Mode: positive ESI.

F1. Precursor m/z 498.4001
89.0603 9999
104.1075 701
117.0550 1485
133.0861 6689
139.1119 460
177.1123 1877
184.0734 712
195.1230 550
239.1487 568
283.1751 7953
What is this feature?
Tentative composition C25H56NO8+. Estimated probability 0.67. Observed at 9.4 min.
Structure candidates for C25H52O8 [M+NH4]+, most likely first: OCCCCCCCCCCCCCOCCOCCOCCOCCOCCOCCO (in silico): 0.09; CCCCCCCCCCCC(O)COCCOCCOCCOCCOCCOCCO (in silico): 0.03; something else: 0.88
Peaks: 283.1751: C12H27O7+; 239.1487: C10H23O6+; 195.1230: C8H19O5+; 177.1123: C8H17O4+; 139.1119: C9H15O+; 133.0861: C6H13O3+; 117.0550: C5H9O3+; 89.0603: C4H9O2+

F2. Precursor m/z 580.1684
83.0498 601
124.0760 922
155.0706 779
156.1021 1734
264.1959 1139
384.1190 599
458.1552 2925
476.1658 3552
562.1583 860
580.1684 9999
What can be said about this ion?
Losses from the precursor: H2O to 562.1583. Low-mass fragments fit 156.1021 C8H14NO2+, 155.0706 C8H11O3+, 124.0760 C7H10NO+. Formula candidates: C21H37NNaO12P2+ (score 0.32, explains 88%). Observed at 9.5 min.

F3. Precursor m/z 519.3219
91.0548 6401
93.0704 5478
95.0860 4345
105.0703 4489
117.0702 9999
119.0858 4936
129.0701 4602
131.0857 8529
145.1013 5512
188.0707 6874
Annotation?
Formula candidates: C32H43N2O4+ (score 0.57, explains 85%). If right, neutral C32H42N2O4, [M+H]+. Assuming C32H43N2O4+: assigned ions: 188.0707 C11H10NO2+, 145.1013 C11H13+, 131.0857 C10H11+, 129.0701 C10H9+, 119.0858 C9H11+, 117.0702 C9H9+, 105.0703 C8H9+, 95.0860 C7H11+, 93.0704 C7H9+, 91.0548 C7H7+. Observed at 9.7 min.

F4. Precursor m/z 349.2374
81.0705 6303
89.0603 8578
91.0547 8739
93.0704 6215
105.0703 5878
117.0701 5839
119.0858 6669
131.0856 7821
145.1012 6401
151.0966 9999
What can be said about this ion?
C21H33O4+; most likely C21H32O4 as [M+H]+. No structure assigned. Estimated probability 0.83. Observed at 9.7 min.
Peaks: 151.0966: C6H15O4+; 145.1012: C11H13+; 131.0856: C10H11+; 119.0858: C9H11+; 117.0701: C9H9+; 105.0703: C8H9+; 93.0704: C7H9+; 91.0547: C7H7+; 81.0705: C6H9+

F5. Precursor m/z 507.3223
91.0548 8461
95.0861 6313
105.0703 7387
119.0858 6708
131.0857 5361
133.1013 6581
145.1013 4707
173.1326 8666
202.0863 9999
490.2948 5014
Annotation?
Low-mass fragments fit 173.1326 C13H17+, 145.1013 C11H13+, 133.1013 C10H13+, 131.0857 C10H11+, 119.0858 C9H11+, 105.0703 C8H9+, 95.0861 C7H11+. Observed at 9.7 min.

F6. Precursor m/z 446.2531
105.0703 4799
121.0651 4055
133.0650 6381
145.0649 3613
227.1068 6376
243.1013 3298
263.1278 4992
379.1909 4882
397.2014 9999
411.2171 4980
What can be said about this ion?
Tentative composition C25H36NO6+. Estimated probability 0.77. Observed at 9.7 min.
Peaks: 411.2171: C25H31O5+; 397.2014: C24H29O5+; 379.1909: C24H27O4+; 263.1278: C15H19O4+; 243.1013: C15H15O3+; 227.1068: C15H15O2+; 145.0649: C10H9O+; 133.0650: C9H9O+; 121.0651: C8H9O+; 105.0703: C8H9+

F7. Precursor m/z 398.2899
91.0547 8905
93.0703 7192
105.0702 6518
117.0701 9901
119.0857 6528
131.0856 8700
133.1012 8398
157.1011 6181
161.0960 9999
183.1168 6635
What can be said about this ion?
C22H40NO5+; most likely C22H36O5 as [M+NH4]+. No structure assigned. Estimated probability 0.79. Observed at 9.9 min.
Peaks: 183.1168: C14H15+; 161.0960: C11H13O+; 157.1011: C12H13+; 133.1012: C10H13+; 131.0856: C10H11+; 119.0857: C9H11+; 117.0701: C9H9+; 105.0702: C8H9+; 93.0703: C7H9+; 91.0547: C7H7+

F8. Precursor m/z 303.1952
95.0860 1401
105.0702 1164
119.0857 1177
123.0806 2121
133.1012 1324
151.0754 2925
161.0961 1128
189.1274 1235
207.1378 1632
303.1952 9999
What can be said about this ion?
Low-mass fragments fit 151.0754 C9H11O2+, 133.1012 C10H13+, 123.0806 C8H11O+, 119.0857 C9H11+, 105.0702 C8H9+, 95.0860 C7H11+. Observed at 9.9 min.

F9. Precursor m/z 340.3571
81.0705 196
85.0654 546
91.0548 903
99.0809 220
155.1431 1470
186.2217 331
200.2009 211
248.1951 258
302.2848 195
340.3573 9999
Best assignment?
Low-mass fragments fit 155.1431 C10H19O+, 99.0809 C6H11O+, 91.0548 C7H7+. Often a marker: 91.0548 (benzyl or tropylium); isomers are possible. Observed at 9.9 min.

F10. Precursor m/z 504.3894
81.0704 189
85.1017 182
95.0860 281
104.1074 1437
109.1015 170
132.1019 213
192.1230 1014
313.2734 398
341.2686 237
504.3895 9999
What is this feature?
Formula candidates: C27H54NO7+ (score 0.85, explains 80%). Assuming C27H54NO7+: peaks explained: 341.2686 C20H37O4+, 313.2734 C19H37O3+, 192.1230 C8H18NO4+, 109.1015 C8H13+, 95.0860 C7H11+, 85.1017 C6H13+, 81.0704 C6H9+. Observed at 10.4 min.

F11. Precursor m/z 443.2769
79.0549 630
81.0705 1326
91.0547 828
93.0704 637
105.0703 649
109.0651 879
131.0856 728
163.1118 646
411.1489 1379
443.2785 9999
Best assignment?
Ion formula C25H40NaO5+; adduct and structure open. Another ion of the same compound would help confirm this. Estimated probability 0.93. Observed at 10.6 min.
Peaks: 443.2785: C25H40NaO5+ precursor; 163.1118: C11H15O+; 131.0856: C10H11+; 109.0651: C7H9O+; 105.0703: C8H9+; 93.0704: C7H9+; 91.0547: C7H7+; 81.0705: C6H9+; 79.0549: C6H7+

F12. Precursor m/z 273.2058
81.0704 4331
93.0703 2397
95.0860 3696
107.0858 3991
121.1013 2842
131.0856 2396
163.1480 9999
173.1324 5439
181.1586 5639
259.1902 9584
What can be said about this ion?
C15H29O4+; most likely C15H28O4 as [M+H]+. No structure assigned. Likely class: Fatty Acyls. Estimated probability 0.99. Observed at 10.6 min.
Structure candidates for C15H28O4 [M+H]+, most likely first: Dimethyl brassylate, COC(=O)CCCCCCCCCCCC(=O)OC: 0.15; something else: 0.85
Peaks: 259.1902: C14H27O4+; 181.1586: C12H21O+; 173.1324: C13H17+; 163.1480: C12H19+; 131.0856: C10H11+; 121.1013: C9H13+; 107.0858: C8H11+; 95.0860: C7H11+; 93.0703: C7H9+; 81.0704: C6H9+

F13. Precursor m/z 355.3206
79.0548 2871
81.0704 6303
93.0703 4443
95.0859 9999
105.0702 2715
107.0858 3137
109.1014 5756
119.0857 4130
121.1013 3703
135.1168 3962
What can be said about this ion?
C22H43O3+; most likely C22H42O3 as [M+H]+. No structure assigned. Estimated probability 0.77. Observed at 10.6 min.
Peaks: 135.1168: C10H15+; 121.1013: C9H13+; 119.0857: C9H11+; 109.1014: C8H13+; 107.0858: C8H11+; 105.0702: C8H9+; 95.0859: C7H11+; 93.0703: C7H9+; 81.0704: C6H9+; 79.0548: C6H7+

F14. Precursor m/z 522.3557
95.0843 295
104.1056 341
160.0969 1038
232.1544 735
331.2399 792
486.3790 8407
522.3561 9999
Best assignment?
Losses from the precursor: HCl to 486.3790. Low-mass fragments fit 160.0969 C7H14NO3+. Observed at 10.9 min.

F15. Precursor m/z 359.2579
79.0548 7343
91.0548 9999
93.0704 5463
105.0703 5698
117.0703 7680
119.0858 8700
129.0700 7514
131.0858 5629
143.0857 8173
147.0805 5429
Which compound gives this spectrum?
Tentatively the lipid FA 22:6;O methyl ester (C23H34O3, [M+H]+). Estimated probability 0.59. Observed at 11.2 min.
Peaks: 147.0805: C10H11O+; 143.0857: C11H11+; 131.0858: C10H11+; 129.0700: C10H9+; 119.0858: C9H11+; 117.0703: C9H9+; 105.0703: C8H9+; 93.0704: C7H9+; 91.0548: C7H7+; 79.0548: C6H7+

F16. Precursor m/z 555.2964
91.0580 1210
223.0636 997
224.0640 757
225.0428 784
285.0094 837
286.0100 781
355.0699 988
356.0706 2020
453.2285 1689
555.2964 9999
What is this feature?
No annotation. Observed at 11.2 min.

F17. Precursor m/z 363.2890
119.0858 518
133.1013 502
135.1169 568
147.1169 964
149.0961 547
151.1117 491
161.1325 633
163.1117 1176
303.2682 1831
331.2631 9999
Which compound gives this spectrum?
C23H39O3+; most likely C23H38O3 as [M+H]+. No structure assigned. Estimated probability 0.89. Observed at 11.2 min.
Peaks: 331.2631: C22H35O2+; 303.2682: C21H35O+; 163.1117: C11H15O+; 161.1325: C12H17+; 151.1117: C10H15O+; 149.0961: C10H13O+; 147.1169: C11H15+; 135.1169: C10H15+; 133.1013: C10H13+; 119.0858: C9H11+

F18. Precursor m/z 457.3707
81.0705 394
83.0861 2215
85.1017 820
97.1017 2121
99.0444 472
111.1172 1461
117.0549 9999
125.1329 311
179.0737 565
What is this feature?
Formula candidates: C27H53O3S+ (score 0.89, explains 72%). If right, neutral C27H52O3S, [M+H]+. Assuming C27H53O3S+: fragments: 179.0737 C7H15O3S+, 117.0549 C5H9O3+, 111.1172 C8H15+, 99.0444 C5H7O2+, 97.1017 C7H13+, 85.1017 C6H13+, 83.0861 C6H11+. Observed at 11.5 min.

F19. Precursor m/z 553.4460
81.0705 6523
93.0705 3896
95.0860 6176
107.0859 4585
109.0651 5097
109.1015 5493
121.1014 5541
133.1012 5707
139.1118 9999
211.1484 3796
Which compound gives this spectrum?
Tentative composition C33H61O6+. Another ion of the same compound would help confirm this. Estimated probability 0.75. Observed at 11.5 min.
Peaks: 211.1484: C16H19+; 139.1118: C9H15O+; 133.1012: C10H13+; 121.1014: C9H13+; 109.1015: C8H13+; 109.0651: C7H9O+; 107.0859: C8H11+; 95.0860: C7H11+; 93.0705: C7H9+; 81.0705: C6H9+

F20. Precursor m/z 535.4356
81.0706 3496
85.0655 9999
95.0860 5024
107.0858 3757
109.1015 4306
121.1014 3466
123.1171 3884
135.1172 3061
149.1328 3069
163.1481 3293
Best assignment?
Tentative composition C33H59O5+. Estimated probability 0.61. Observed at 12.0 min.
Peaks: 163.1481: C12H19+; 149.1328: C11H17+; 135.1172: C10H15+; 123.1171: C9H15+; 121.1014: C9H13+; 109.1015: C8H13+; 107.0858: C8H11+; 95.0860: C7H11+; 85.0655: C5H9O+; 81.0706: C6H9+

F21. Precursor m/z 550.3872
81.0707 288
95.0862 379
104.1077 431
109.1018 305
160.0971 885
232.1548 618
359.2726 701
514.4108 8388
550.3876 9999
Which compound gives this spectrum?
Losses from the precursor: HCl to 514.4108. Low-mass fragments fit 160.0971 C7H14NO3+. Observed at 12.3 min.

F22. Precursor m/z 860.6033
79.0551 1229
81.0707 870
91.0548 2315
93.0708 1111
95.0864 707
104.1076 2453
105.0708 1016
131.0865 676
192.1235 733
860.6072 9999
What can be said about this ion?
Unknown. Observed at 12.4 min.

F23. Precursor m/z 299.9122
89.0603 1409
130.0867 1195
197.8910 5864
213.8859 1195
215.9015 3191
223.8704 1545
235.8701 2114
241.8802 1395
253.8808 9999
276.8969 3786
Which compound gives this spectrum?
Likely inorganic or metal-containing ion. Estimated probability 0.80. Observed at 13.3 min.

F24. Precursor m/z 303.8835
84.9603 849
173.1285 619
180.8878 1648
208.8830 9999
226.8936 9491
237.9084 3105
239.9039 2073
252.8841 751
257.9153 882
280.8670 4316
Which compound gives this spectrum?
Likely inorganic or metal-containing ion. Estimated probability 0.80. Observed at 13.3 min.

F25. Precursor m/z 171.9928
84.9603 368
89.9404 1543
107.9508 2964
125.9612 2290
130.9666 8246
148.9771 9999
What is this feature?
Likely inorganic or metal-containing ion. Estimated probability 0.80. Observed at 13.6 min.

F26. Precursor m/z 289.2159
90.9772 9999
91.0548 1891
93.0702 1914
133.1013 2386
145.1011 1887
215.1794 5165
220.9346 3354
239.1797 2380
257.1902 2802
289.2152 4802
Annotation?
Ion formula C19H29O2+; adduct and structure open. Estimated probability 0.99. Observed at 15.0 min.
Peaks: 289.2152: C19H29O2+ precursor; 257.1902: C18H25O+; 239.1797: C18H23+; 215.1794: C16H23+; 145.1011: C11H13+; 133.1013: C10H13+; 93.0702: C7H9+; 91.0548: C7H7+

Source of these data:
Source given for the study: Lingulodinium
Mass spectrometer: Q Exactive
Material: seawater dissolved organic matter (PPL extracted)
Setting: coastal pier, red tide bloom
Method: positive mode
Dataset: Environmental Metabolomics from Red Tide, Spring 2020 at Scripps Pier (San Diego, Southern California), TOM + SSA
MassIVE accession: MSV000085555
